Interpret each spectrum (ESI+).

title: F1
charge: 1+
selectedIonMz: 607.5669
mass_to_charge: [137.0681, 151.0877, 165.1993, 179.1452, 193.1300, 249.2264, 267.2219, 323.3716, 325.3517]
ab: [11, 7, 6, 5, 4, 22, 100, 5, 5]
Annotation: Ion formula C39H75O4+; adduct and structure open. A better scan would help confirm this. Much of the strong signal is not assigned to this ion. tR 1519 s.

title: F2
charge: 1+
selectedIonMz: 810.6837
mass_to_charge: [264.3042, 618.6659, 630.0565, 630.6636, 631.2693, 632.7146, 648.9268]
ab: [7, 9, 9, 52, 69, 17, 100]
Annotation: Ion formula probably C48H92NO8+. Much of the strong signal is not assigned to this ion. tR 1471 s.

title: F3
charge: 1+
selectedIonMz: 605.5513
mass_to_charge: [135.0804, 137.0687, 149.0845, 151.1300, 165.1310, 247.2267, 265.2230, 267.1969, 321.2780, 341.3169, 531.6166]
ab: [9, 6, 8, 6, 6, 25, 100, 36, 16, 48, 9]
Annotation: Ion formula C39H73O4+; adduct and structure open. A better scan would help confirm this. Much of the strong signal is not assigned to this ion. tR 1476 s.

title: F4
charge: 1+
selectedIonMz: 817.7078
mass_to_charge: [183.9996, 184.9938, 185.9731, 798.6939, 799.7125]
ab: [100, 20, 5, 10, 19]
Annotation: Ion formula probably C47H96N2O6P+. The selected precursor is its M+2 isotope peak. tR 1481 s.

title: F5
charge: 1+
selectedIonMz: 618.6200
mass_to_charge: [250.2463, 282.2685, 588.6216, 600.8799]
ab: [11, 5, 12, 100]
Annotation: Reads as inorganic or metal-containing ion. Estimated probability 0.80. tR 1513 s.

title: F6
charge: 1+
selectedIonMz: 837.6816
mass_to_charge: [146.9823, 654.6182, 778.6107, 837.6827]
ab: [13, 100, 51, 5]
assignment: ["C2H5NaO4P+", null, "C44H86NNaO6P+", "precursor"]
Annotation: Probably SM 42:1;O2, C47H95N2O6P, as [M+Na]+. Estimated probability 0.83. tR 1479 s.

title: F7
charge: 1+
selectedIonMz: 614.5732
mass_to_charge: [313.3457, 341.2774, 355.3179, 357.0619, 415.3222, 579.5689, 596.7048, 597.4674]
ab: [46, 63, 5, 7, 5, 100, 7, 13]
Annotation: Ion formula probably C37H76NO5+. A better scan would help confirm this. Much of the strong signal is not assigned to this ion. tR 1470 s.

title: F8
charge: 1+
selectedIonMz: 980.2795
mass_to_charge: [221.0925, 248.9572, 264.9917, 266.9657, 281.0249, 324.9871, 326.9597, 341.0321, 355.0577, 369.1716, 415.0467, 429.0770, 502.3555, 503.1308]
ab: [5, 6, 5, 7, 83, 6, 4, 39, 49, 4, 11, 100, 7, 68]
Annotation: Reads as siloxane background ion. A better scan would help confirm this. Estimated probability 0.93. tR 1491 s.

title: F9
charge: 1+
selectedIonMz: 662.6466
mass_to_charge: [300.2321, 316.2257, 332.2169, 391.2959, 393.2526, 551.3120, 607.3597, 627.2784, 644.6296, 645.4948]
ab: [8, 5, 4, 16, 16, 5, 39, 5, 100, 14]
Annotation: Ion formula probably C43H84NO3+. tR 1510 s.

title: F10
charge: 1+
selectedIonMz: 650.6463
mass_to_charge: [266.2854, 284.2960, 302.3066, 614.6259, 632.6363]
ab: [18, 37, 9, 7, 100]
assignment: ["C18H36N+", "C18H38NO+", "C18H40NO2+", "C42H80NO+", "C42H82NO2+"]
Annotation: A weak lead: Cer 42:1;O2, C42H83NO3, [M+H]+. Estimated probability 0.67. tR 1501 s.

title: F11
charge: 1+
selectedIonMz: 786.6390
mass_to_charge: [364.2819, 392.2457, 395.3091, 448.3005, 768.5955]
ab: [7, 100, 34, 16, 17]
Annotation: Ion formula C45H89NO7P+; adduct and structure open. A better scan would help confirm this. tR 1507 s.

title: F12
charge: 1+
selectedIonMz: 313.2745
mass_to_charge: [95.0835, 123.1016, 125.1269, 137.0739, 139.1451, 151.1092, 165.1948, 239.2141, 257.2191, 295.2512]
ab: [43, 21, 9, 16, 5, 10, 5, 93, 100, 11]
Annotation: Ion formula C19H37O3+; adduct and structure open. A better scan would help confirm this. Much of the strong signal is not assigned to this ion. tR 1473 s.

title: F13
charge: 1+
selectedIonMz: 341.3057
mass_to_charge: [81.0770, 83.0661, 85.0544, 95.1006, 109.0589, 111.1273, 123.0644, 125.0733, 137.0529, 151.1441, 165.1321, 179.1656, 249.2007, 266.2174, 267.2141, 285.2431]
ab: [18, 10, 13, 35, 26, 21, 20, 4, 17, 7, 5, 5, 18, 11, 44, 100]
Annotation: Ion formula probably C21H41O3+. Much of the strong signal is not assigned to this ion. tR 1473 s.

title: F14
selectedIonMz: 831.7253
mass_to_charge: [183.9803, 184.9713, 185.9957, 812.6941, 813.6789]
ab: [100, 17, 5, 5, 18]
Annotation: Ion formula probably C48H98N2O6P+. The selected precursor is its M+2 isotope peak. tR 1501 s.

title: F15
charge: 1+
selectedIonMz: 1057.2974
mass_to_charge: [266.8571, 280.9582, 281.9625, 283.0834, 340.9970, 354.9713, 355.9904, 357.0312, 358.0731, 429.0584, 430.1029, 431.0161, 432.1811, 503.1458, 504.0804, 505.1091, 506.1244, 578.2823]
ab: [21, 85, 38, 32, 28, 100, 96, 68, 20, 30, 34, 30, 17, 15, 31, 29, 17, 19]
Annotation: Reads as siloxane background ion. A better scan would help confirm this. Estimated probability 0.93. tR 1520 s.

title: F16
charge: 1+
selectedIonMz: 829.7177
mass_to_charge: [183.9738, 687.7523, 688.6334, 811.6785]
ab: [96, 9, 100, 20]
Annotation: Ion formula probably C48H98N2O6P+. tR 1490 s.

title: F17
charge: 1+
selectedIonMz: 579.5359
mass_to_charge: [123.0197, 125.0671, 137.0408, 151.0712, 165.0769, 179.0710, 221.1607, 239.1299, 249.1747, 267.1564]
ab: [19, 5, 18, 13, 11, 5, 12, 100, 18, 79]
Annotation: Ion formula C37H71O4+; adduct and structure open. A better scan would help confirm this. Much of the strong signal is not assigned to this ion. tR 1470 s.

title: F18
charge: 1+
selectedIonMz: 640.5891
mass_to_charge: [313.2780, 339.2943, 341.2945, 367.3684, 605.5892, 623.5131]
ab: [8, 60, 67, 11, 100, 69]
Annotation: Ion formula probably C39H78NO5+. Much of the strong signal is not assigned to this ion. tR 1472 s.

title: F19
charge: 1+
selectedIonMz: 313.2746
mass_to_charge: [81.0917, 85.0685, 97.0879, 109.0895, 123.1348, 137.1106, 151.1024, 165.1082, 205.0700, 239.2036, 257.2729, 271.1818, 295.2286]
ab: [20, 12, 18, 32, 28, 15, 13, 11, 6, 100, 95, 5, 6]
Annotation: Ion formula C19H37O3+; adduct and structure open. A better scan would help confirm this. Much of the strong signal is not assigned to this ion. tR 1525 s.

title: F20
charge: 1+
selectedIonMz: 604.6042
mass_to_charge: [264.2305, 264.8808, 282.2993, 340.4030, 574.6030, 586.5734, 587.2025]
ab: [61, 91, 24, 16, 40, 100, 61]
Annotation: Ion formula C40H78NO2+; adduct and structure open. A better scan would help confirm this. tR 1487 s.

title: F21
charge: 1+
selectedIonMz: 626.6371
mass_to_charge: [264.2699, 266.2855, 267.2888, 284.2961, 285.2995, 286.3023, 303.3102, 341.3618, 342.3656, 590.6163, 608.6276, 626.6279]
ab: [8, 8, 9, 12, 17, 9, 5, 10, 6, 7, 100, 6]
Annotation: Ion formula C40H82NO3+; adduct and structure open. The selected precursor is its M+2 isotope peak. tR 1506 s.

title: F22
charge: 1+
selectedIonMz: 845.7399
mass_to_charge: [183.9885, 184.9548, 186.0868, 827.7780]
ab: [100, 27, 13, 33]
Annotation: Ion formula probably C49H100N2O6P+. The selected precursor is its M+2 isotope peak. tR 1526 s.

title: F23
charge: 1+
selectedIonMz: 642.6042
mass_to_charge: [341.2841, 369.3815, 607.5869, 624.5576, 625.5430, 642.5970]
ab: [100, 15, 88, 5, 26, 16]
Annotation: Ion formula probably C39H80NO5+. tR 1520 s.

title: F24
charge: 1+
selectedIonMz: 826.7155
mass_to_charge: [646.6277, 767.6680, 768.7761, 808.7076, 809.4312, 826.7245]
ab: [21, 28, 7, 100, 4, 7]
assignment: [null, null, null, "C49H94NO7+", null, "precursor"]
Annotation: A weak lead: HexCer 43:0;O3, C49H97NO9, [M+H-H2O]+. Estimated probability 0.52. tR 1509 s.

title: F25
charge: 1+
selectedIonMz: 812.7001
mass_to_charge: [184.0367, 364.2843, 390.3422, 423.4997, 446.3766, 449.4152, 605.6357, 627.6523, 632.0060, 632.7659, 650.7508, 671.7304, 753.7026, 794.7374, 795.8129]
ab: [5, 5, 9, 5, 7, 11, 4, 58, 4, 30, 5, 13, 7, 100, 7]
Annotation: Ion formula probably C48H94NO8+. A better scan would help confirm this. Much of the strong signal is not assigned to this ion. tR 1497 s.

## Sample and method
Organism: Homo sapiens
MS platform: LTQ Orbitrap Velos
Sample: strain: HEK293T-ACE2; material: cells; treatment: SARS-CoV-2 infection (USA-WA1/2020)
Dataset: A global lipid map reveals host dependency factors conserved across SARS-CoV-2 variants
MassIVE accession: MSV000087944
